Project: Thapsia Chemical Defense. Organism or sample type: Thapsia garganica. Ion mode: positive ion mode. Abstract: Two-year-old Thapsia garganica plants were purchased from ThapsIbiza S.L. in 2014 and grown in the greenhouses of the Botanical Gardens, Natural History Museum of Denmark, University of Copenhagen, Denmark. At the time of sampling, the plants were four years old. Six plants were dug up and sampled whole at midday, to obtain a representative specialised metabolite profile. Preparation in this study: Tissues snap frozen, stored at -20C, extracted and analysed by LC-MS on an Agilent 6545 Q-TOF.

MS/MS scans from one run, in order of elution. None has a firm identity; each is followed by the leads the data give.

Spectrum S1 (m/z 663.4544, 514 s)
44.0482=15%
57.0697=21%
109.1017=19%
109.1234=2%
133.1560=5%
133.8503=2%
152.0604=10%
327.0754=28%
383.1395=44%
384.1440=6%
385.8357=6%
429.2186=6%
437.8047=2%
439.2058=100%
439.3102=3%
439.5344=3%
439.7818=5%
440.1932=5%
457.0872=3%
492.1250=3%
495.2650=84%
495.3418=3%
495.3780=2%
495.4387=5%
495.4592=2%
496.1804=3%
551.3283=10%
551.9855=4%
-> Small ions: 109.1017 C8H13+, 57.0697 C4H9+. No confident formula. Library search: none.

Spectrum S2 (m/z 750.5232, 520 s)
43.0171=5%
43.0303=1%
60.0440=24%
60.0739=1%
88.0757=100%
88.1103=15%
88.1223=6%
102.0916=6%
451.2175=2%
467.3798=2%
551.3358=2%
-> Small ions: 102.0916 C5H12NO+, 88.0757 C4H10NO+, 60.0440 C2H6NO+, 43.0171 C2H3O+. No confident formula. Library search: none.

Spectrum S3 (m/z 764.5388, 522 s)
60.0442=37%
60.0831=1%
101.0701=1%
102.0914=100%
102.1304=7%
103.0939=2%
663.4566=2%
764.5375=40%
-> Small ions: 102.0914 C5H12NO+, 60.0442 C2H6NO+. No confident formula. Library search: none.

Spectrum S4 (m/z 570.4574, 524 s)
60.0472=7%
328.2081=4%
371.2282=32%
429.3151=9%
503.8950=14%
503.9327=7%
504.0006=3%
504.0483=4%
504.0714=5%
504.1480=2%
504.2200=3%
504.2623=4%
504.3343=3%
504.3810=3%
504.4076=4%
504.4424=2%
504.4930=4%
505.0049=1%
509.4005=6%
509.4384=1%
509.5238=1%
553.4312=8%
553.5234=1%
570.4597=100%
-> The ion is C29H64NO9+. This scan alone may not settle the call.

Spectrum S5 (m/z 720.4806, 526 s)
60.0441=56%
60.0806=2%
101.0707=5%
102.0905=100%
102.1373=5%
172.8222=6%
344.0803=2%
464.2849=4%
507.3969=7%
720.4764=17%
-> Small ions: 101.0707 C4H9N2O+, 60.0441 C2H6NO+. No confident formula. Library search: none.

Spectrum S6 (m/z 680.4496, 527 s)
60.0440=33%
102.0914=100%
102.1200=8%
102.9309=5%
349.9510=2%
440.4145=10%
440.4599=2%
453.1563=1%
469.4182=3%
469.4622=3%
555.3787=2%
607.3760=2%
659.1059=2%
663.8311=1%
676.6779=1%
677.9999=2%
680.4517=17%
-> Small ions: 60.0440 C2H6NO+. Tentative formulas, best first: C34H67NO10P+ (score 0.26, explains 64%). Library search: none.

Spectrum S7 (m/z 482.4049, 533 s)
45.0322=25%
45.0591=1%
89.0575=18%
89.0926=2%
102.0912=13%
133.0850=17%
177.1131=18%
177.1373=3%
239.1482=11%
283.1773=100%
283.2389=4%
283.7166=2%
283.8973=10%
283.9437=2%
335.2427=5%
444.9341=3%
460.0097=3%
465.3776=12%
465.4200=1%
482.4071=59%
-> The ion is C25H56NO7+. This scan alone may not settle the call.

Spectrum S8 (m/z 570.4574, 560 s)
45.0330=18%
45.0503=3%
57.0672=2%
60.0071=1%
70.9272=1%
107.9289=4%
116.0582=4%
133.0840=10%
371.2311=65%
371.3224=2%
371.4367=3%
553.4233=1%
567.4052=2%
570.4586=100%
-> The ion is C29H64NO9+. This scan alone may not settle the call.

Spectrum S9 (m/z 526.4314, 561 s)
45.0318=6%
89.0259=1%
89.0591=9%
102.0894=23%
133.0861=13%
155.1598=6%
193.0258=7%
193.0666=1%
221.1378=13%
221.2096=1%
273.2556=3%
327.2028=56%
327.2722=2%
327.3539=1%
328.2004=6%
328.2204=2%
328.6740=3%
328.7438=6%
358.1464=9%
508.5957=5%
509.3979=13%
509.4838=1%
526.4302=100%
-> The ion is C27H60NO8+. This scan alone may not settle the call.

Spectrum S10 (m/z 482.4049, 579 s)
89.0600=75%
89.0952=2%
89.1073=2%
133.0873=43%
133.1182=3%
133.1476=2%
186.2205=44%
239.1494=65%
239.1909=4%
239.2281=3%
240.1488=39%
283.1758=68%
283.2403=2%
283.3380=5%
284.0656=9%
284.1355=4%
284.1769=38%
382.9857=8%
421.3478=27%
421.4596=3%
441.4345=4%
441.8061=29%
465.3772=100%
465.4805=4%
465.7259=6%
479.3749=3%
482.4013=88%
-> The ion is C25H56NO7+. This scan alone may not settle the call.
Peaks: m/z 186.2205 C12H28N+; m/z 239.1494 C10H23O6+; m/z 283.1758 C12H27O7+; m/z 465.3772 C25H53O7+; m/z 482.4013 precursor

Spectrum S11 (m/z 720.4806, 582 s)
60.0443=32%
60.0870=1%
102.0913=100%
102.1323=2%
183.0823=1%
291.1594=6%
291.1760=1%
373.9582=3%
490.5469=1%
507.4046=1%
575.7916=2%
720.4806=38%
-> Small ions: 60.0443 C2H6NO+. Tentative formulas, best first: C37H71NO10P+ (score 0.28, explains 78%). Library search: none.

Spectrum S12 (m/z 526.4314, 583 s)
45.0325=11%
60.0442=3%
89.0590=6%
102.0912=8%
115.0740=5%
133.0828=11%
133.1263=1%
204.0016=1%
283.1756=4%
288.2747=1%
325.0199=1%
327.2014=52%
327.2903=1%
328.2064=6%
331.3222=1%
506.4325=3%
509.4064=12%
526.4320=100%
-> C27H60NO8+; most likely C27H56O8 as [M+NH4]+. No structure assigned. This scan alone may not settle the call.
Ranked candidates for C27H56O8 [M+NH4]+: CCCCCCCCCCCCCOCCOCCOCCOCCOCCOCCOCCO 0.10; CCCCCCCCCCCC(C)OCCOCCOCCOCCOCCOCCOCCO (in silico) 0.09; CC(C)CCCCCCCCCCOCCOCCOCCOCCOCCOCCOCCO 0.04; CCCCC(CCCC)(CCCC)OCCOCCOCCOCCOCCOCCOCCO 0.04; not listed 0.73
Peaks: m/z 45.0325 C2H5O+; m/z 115.0740 C6H11O2+; m/z 283.1756 C12H27O7+; m/z 327.2014 C14H31O8+; m/z 509.4064 C27H57O8+; m/z 526.4320 precursor

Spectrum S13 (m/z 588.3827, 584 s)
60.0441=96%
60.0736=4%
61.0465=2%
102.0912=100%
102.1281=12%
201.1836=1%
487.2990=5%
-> Small ions: 102.1281 C6H16N+, 60.0441 C2H6NO+. Tentative formulas, best first: C41H50NO2+ (score 0.09, explains 89%). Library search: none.

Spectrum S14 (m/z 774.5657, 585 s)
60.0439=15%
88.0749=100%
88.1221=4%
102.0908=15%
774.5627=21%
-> Probably PS 36:0, C42H82NO10P, as [M+H-H2O]+. This scan alone may not settle the call.
Peaks: m/z 60.0439 C2H6NO+; m/z 88.0749 C4H10NO+; m/z 102.0908 C5H12NO+; m/z 774.5627 precursor

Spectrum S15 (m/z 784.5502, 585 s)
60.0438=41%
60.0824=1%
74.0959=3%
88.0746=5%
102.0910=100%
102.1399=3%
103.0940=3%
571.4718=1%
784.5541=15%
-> Tentative composition C43H79NO9P+.
Peaks: m/z 60.0438 C2H6NO+; m/z 88.0746 C4H10NO+; m/z 102.0910 C5H12NO+; m/z 784.5541 precursor

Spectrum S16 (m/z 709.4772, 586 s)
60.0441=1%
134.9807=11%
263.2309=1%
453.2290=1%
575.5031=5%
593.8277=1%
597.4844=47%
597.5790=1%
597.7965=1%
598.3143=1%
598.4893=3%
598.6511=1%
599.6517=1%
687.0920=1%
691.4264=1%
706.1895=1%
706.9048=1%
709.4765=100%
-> The ion is C38H71NaO8P+.

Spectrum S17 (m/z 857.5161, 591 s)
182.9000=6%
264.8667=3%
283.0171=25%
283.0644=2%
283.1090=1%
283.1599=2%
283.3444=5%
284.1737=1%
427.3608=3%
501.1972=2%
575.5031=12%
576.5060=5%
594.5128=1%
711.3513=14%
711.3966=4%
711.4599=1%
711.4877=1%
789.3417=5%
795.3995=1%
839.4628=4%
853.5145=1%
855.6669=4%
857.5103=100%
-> C43H79NaO13P+; most likely C43H79O13P as [M+Na]+. No structure assigned.

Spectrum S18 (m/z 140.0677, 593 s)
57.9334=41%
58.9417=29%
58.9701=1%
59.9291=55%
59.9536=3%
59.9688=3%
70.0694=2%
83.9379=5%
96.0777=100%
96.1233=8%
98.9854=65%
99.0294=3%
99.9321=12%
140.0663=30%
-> Tentative composition C5H11NNaO2+. This scan alone may not settle the call. Some main peaks are unassigned, so the spectrum may be mixed.

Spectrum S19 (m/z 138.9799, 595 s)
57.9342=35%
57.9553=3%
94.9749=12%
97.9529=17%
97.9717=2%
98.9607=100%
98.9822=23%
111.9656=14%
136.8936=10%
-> Reads as inorganic or metal-containing ion. This scan alone may not settle the call.
